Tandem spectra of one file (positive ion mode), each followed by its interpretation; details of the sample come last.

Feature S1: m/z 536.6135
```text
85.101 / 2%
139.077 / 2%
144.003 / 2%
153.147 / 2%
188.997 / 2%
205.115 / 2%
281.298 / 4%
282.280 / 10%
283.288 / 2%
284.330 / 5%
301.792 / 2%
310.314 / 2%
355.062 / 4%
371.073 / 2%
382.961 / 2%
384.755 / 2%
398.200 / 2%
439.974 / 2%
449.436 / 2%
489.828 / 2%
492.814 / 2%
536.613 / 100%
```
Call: Ion formula probably C37H78N+. RT 742 s.

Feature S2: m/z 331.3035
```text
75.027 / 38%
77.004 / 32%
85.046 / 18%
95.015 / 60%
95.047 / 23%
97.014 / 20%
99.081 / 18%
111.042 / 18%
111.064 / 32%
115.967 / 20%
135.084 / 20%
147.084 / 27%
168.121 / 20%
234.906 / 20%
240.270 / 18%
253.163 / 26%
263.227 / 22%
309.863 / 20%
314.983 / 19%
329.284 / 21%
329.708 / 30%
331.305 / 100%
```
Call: Formula: undetermined. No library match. RT 620 s.

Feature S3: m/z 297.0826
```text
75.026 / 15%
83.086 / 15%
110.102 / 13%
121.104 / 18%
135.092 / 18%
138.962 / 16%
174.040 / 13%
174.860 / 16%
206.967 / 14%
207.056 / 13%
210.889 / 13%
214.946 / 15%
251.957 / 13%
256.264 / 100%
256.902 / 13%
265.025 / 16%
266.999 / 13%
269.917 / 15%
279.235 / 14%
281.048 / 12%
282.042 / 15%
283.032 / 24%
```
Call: Formula: undetermined. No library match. RT 583 s.

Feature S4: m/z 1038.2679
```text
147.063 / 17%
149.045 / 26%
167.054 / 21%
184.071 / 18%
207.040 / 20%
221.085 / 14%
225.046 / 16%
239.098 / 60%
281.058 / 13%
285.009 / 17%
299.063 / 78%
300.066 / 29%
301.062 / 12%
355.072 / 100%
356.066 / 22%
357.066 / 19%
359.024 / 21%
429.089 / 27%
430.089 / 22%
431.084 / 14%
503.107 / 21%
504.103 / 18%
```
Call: Likely siloxane background ion. RT 701 s.

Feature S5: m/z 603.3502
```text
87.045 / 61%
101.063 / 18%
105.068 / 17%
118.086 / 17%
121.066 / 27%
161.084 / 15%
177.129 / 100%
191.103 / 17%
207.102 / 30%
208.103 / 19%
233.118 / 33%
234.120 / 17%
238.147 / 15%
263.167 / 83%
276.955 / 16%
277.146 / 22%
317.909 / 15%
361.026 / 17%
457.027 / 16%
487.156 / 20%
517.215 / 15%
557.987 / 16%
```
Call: Ion formula probably C34H51O9+. The call may need more than this one scan. Some main peaks are unassigned, so the spectrum may be mixed. RT 556 s.

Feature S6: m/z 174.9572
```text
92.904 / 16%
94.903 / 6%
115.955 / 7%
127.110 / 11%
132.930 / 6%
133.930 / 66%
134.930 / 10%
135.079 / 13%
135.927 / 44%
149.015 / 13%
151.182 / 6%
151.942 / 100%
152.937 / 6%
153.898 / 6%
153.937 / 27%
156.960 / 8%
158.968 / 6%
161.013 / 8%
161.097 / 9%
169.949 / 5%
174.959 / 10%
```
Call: Likely inorganic or metal-containing ion. RT 571 s.

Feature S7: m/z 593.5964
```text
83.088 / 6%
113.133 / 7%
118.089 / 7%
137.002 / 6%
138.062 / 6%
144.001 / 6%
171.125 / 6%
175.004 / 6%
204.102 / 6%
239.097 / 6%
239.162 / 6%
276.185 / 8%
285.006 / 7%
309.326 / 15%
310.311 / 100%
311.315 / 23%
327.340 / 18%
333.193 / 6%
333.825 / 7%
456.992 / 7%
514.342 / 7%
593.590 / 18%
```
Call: [M+H]+ of C38H76N2O2; a weak lead is CCCCCCCCCCCCCCCCCC(=O)NCCNC(=O)CCCCCCCCCCCCCCCCC or something close to it. Class: Fatty Acyls. RT 715 s.
Peaks:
- 113.133 C8H17+
- 309.326 C20H41N2+
- 310.311 C20H40NO+
Ranked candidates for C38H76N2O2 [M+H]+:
- CCCCCCCCCCCCCCCCCC(=O)NCCNC(=O)CCCCCCCCCCCCCCCCC, p=0.52
- CC(C)CCCCCCCCCCCCCCC(=O)NCCNC(=O)CCCCCCCCCCCCCCC(C)C, p=0.05
- other, p=0.43

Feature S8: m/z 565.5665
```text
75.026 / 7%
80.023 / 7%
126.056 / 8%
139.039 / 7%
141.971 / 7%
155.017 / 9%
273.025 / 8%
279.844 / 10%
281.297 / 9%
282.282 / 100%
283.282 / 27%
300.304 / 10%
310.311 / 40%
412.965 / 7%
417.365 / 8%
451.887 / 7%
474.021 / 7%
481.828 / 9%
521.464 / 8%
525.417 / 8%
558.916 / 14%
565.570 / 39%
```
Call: Ion formula probably C36H73N2O2+. This scan alone may not settle the call. RT 651 s.

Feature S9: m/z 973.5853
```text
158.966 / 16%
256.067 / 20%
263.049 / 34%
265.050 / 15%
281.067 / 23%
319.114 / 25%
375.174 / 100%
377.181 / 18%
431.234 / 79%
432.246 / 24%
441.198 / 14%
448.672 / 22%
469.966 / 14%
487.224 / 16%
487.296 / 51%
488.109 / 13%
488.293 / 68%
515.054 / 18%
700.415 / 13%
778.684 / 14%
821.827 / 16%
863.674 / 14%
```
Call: Ion C58H87O8P2+, likely [2M+H]+ of C29H43O4P; structure open. Class: Organic phosphoric acids and derivatives. Another ion of the same compound would help confirm this. RT 580 s.
Peaks:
- 265.050 C16H9O4+
- 432.246 C32H32O+•
- 488.293 C32H40O4+•

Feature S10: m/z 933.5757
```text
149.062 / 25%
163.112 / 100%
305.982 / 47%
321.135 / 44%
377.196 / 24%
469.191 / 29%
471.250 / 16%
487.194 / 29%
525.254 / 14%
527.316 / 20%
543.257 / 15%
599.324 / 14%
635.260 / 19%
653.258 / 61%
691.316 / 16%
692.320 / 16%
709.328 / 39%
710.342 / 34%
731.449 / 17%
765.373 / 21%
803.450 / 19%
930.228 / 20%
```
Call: Formula: undetermined. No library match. RT 742 s.

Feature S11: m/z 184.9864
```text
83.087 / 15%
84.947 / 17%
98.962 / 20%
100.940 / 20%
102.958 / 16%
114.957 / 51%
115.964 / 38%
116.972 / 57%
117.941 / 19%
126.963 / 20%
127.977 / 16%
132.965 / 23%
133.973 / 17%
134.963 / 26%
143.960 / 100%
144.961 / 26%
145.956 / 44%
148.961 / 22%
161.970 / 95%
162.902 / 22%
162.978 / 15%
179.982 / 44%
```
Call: Likely inorganic or metal-containing ion. RT 669 s.

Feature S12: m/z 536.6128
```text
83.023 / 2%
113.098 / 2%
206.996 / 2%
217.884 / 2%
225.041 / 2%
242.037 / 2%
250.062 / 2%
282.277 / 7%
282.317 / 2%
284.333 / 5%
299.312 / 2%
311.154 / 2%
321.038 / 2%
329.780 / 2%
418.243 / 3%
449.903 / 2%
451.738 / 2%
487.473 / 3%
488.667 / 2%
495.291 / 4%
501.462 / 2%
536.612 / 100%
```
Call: Ion formula probably C37H78N+. RT 712 s.

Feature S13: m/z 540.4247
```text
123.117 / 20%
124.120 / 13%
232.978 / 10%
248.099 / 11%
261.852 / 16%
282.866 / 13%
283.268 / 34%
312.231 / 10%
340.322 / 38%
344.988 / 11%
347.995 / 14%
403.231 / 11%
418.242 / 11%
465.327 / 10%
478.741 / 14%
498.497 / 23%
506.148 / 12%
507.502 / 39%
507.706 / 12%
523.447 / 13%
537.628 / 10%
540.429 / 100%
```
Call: Ion formula probably C31H58NO6+. This scan alone may not settle the call. Some main peaks are unassigned, so the spectrum may be mixed. RT 545 s.

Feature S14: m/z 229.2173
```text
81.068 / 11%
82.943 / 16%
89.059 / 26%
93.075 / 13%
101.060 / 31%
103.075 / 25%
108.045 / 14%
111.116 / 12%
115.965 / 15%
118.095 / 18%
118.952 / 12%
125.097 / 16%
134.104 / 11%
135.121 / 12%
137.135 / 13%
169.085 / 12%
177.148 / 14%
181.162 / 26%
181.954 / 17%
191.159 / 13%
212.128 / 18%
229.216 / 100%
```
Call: Composition C14H29O2+; not identified further. This scan alone may not settle the call. Some main peaks are unassigned, so the spectrum may be mixed. RT 573 s.

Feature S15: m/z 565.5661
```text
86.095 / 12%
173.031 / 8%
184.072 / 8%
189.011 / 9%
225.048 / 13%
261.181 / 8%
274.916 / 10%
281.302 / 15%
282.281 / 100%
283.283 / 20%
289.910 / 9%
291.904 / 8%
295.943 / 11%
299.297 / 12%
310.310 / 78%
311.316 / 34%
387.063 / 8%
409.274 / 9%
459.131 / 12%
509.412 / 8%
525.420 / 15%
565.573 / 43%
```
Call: Ion formula probably C36H73N2O2+. This scan alone may not settle the call. RT 686 s.
Peaks:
- 282.281 C18H36NO+
- 310.310 C20H40NO+
- 565.573 precursor
Ranked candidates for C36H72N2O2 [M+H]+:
- N-[2-(hexadecanoylamino)ethyl]octadecanamide, CCCCCCCCCCCCCCCCCC(=O)NCCNC(=O)CCCCCCCCCCCCCCC, p=0.13
- N-[4-(hexadecanoylamino)butyl]hexadecanamide, CCCCCCCCCCCCCCCC(=O)NCCCCNC(=O)CCCCCCCCCCCCCCC, p=0.05
- other, p=0.82

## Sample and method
MS platform: maXis 4G
Study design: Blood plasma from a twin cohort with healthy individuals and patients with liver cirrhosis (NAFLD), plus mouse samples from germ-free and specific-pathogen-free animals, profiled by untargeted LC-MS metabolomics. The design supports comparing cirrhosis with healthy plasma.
Run type: blank
Dataset: Nobel twin study blood plasma
Keywords: blood, serum, twins, NAFLD, Cirrhosis
Repository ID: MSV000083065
